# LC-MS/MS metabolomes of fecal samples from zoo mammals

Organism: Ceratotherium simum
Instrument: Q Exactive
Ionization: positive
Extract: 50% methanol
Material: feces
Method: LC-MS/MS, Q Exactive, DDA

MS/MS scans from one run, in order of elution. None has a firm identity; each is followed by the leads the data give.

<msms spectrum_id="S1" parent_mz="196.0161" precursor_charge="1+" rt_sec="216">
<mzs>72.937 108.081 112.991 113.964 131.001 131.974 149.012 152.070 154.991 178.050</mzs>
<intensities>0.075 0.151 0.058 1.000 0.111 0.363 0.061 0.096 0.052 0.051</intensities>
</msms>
Probably not a sample metabolite as such: iron adduct ion, FeC6H10N3O+.

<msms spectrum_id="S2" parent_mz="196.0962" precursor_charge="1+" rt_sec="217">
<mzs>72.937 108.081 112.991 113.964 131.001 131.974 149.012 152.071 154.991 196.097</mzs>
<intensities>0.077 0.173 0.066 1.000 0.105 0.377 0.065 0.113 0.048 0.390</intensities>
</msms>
Tentative composition C10H14NO3+. This ion alone may not settle the call. Some main peaks are unassigned, so the spectrum may be mixed.

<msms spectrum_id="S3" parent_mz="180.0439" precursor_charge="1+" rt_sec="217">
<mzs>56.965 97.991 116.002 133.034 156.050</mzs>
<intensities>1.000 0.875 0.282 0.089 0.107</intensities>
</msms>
Probably not a sample metabolite as such: calcium adduct ion, CaC6H10N3O+.

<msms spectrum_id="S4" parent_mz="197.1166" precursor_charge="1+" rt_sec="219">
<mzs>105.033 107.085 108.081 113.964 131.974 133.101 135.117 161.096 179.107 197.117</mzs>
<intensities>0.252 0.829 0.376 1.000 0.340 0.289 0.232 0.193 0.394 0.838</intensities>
<ion>"C7H5O+" "C8H11+" "" "" "" "C10H13+" "C10H15+" "C11H13O+" "C11H15O2+" "C11H17O3+ (precursor)"</ion>
</msms>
Composition C11H17O3+; not identified further. Likely class: Benzofurans.

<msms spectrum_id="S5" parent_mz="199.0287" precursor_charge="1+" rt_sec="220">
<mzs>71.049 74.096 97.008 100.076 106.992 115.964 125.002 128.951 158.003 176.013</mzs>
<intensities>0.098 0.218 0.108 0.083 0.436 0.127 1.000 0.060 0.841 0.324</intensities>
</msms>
Low-mass fragments fit 71.049 C4H7O+. No formula scored well. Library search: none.

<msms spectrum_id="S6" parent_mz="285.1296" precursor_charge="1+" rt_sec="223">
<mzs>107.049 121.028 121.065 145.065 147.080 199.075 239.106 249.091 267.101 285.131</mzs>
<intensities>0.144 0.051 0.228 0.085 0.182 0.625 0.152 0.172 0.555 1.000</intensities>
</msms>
Probably not a sample metabolite as such: calcium adduct ion, CaC12H25N2OS+.

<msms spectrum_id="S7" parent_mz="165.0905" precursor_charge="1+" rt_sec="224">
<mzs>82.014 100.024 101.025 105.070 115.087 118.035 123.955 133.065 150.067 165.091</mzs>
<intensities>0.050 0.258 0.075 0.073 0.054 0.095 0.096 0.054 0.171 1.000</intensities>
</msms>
Composition C10H13O2+; not identified further. A better scan would help confirm this.

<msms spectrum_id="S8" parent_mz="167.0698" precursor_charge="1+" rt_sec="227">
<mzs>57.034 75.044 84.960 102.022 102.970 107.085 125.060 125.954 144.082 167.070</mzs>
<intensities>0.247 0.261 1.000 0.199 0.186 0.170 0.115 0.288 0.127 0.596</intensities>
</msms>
Composition C9H11O3+; not identified further. A better scan would help confirm this. Some main peaks are unassigned, so the spectrum may be mixed.

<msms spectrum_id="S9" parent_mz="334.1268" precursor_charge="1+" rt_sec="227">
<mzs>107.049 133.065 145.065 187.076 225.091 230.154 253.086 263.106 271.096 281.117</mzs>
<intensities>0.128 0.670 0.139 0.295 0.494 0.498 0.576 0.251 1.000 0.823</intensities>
<ion>"C7H7O+" "C9H9O+" "C10H9O+" "C12H11O2+" "C15H13O2+" "" "C16H13O3+" "" "C16H15O4+" ""</ion>
</msms>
Tentative composition C17H20NO6+.

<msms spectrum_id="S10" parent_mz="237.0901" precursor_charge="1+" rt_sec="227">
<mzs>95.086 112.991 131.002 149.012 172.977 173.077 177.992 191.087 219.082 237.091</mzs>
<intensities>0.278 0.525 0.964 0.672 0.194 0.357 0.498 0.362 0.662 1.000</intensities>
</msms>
Tentative composition C16H13O2+. The call may need more than this one scan. Some main peaks are unassigned, so the spectrum may be mixed.

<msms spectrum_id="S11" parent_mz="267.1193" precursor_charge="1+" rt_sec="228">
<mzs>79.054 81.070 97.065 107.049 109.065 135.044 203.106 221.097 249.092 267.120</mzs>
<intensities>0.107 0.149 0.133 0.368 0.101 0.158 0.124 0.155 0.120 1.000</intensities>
<ion>"C6H7+" "C6H9+" "C6H9O+" "C7H7O+" "C7H9O+" "C8H7O2+" "" "" "" "C12H20NaO5+ (precursor)"</ion>
</msms>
Tentative composition C12H20NaO5+.

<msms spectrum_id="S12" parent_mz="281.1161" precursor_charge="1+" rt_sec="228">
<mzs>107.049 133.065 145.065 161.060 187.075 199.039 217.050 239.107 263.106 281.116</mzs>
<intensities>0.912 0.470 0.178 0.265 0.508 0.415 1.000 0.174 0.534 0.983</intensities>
<ion>"C7H7O+" "C9H9O+" "C10H9O+" "C10H9O2+" "C12H11O2+" "C12H7O3+" "" "C16H15O2+" "C18H15O2+" "C18H17O3+ (precursor)"</ion>
</msms>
Composition C18H17O3+; not identified further.

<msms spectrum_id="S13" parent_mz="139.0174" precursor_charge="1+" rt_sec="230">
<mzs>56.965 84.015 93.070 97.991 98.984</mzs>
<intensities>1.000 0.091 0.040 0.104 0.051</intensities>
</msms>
Probably not a sample metabolite as such: calcium adduct ion, CaC4H7N2O+.

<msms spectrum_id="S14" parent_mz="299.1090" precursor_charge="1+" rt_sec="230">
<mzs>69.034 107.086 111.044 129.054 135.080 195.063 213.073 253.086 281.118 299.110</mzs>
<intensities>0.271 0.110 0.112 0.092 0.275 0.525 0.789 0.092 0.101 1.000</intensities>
<ion>"C4H5O+" "C8H11+" "C6H7O2+" "C6H9O3+" "C9H11O+" "C8H12NaO4+" "C8H14NaO5+" "" "" "C12H20NaO7+ (precursor)"</ion>
</msms>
Tentatively 3R-[3R-(3R-Hydroxybutyryloxy)-butyryloxy)buteric acid, CC(O)CC(=O)OC(C)CC(=O)OC(C)CC(=O)O (C12H20O7, [M+Na]+).
Structure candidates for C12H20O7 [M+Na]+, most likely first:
3R-[3R-(3R-Hydroxybutyryloxy)-butyryloxy)buteric acid, CC(O)CC(=O)OC(C)CC(=O)OC(C)CC(=O)O (69%)
something else (31%)

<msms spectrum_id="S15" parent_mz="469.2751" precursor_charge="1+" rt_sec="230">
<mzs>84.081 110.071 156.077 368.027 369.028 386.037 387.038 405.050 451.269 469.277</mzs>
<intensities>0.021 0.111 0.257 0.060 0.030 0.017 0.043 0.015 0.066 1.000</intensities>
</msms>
Low-mass fragments fit 156.077 C6H10N3O2+, 110.071 C5H8N3+, 84.081 C5H10N+. Commonly read as 110.071 (histidine immonium), though other structures fit. No formula scored well. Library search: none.

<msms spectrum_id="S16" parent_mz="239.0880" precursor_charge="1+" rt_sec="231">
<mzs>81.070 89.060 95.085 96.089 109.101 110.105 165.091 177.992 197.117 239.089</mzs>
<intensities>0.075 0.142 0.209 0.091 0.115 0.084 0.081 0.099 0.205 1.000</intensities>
<ion>"C6H9+" "C4H9O2+" "C7H11+" "" "C8H13+" "" "C10H13O2+" "" "" "C10H16NaO5+ (precursor)"</ion>
</msms>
Tentative composition C10H16NaO5+. This ion alone may not settle the call.

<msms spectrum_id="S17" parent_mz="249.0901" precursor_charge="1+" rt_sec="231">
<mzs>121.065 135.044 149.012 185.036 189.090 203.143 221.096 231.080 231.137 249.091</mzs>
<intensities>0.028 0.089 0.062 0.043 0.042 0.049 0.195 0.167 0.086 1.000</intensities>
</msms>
Likely formula C17H12O2 ([M+H]+, ion C17H13O2+).

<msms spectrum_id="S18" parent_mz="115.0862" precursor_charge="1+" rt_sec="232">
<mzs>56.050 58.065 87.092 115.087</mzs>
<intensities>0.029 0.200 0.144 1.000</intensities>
<ion>"C3H6N+" "C3H8N+" "C4H11N2+" "C5H11N2O+ (precursor)"</ion>
</msms>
Tentatively 1,3-Dimethyl-2-imidazolidinone, CN1CCN(C)C1=O (C5H10N2O, [M+H]+).
Structure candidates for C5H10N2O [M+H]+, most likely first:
1,3-Dimethyl-2-imidazolidinone, CN1CCN(C)C1=O (68%)
1-methylpiperazin-2-one, CN1CCNCC1=O (7%)
something else (25%)

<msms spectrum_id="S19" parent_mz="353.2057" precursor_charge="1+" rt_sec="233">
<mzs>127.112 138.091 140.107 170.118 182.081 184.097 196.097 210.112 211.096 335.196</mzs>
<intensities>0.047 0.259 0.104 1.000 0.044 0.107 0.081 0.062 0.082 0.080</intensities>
<ion>"C8H15O+" "C8H12NO+" "C8H14NO+" "C9H16NO2+" "C9H12NO3+" "C9H14NO3+" "C10H14NO3+" "C11H16NO3+" "C11H15O4+" "C18H27N2O4+"</ion>
</msms>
Tentative composition C18H29N2O5+. A better scan would help confirm this.

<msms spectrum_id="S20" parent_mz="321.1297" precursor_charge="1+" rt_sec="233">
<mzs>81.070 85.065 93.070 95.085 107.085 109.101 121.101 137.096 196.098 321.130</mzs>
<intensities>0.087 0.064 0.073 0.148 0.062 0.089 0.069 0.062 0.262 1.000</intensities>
<ion>"C6H9+" "C5H9O+" "C7H9+" "C7H11+" "C8H11+" "C8H13+" "C9H13+" "C9H13O+" "" "C15H22NaO6+ (precursor)"</ion>
</msms>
Tentative composition C15H22NaO6+.

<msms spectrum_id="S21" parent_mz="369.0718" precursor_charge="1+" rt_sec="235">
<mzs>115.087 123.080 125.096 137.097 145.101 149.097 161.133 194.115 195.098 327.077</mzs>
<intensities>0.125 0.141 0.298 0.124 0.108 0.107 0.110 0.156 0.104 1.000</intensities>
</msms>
Low-mass fragments fit 161.133 C12H17+, 145.101 C11H13+, 137.097 C9H13O+, 125.096 C8H13O+, 123.080 C8H11O+, 115.087 C5H11N2O+. No formula scored well. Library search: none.

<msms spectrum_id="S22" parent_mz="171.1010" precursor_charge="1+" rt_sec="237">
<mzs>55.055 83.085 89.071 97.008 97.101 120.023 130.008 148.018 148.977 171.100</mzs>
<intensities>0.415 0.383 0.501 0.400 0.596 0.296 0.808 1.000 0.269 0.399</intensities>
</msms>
Likely formula C9H14O3 ([M+H]+, ion C9H15O3+).

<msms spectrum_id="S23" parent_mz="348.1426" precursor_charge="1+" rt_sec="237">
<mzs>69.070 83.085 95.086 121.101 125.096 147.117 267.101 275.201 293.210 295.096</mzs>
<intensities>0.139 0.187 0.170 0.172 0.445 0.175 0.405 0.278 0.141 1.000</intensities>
<ion>"C5H9+" "C6H11+" "C7H11+" "C9H13+" "C8H13O+" "C11H15+" "C17H15O3+" "" "" "C18H15O4+"</ion>
</msms>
Likely formula C18H18O6 ([M+NH4]+, ion C18H22NO6+).

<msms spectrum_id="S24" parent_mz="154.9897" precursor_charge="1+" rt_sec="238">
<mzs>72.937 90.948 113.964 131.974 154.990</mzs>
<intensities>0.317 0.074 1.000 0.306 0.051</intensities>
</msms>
Reads as inorganic or metal-containing ion.

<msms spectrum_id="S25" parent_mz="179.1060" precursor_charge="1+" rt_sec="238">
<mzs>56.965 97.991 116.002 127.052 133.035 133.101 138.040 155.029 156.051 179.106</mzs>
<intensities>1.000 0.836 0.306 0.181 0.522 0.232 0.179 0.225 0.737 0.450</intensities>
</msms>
Likely formula C11H14O2 ([M+H]+, ion C11H15O2+). Some main peaks are unassigned, so the spectrum may be mixed.

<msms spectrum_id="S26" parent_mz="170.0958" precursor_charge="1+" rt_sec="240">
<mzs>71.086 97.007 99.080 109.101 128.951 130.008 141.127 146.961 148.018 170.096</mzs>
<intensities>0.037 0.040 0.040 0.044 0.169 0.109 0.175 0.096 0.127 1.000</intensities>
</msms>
Tentative composition C12H12N+.

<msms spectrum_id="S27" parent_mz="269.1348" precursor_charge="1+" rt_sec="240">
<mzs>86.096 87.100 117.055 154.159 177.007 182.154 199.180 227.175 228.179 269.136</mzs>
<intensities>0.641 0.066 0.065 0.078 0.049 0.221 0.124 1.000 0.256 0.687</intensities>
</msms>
Low-mass fragments fit 117.055 C5H9O3+. No formula scored well. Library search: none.

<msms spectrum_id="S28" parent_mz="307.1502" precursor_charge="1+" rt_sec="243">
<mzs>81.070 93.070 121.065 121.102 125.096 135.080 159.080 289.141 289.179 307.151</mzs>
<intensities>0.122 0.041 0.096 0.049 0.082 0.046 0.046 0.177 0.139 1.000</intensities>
<ion>"C6H9+" "C7H9+" "C8H9O+" "C9H13+" "C8H13O+" "C9H11O+" "C11H11O+" "C15H22NaO4+" "" "C15H24NaO5+ (precursor)"</ion>
</msms>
Tentative composition C15H24NaO5+.

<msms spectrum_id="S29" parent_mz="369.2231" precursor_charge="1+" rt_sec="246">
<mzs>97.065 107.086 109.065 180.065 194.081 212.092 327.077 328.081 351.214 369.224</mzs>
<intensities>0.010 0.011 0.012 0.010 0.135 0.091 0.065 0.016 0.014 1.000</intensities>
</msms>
Tentative composition C18H34NaO6+. This ion alone may not settle the call.

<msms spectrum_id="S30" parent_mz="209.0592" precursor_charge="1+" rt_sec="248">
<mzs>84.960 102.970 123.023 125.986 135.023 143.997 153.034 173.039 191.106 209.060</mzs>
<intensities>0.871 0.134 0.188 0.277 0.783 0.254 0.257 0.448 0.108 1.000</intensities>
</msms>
Neutral losses: 2 H2O to 173.039. No formula scored well. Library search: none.
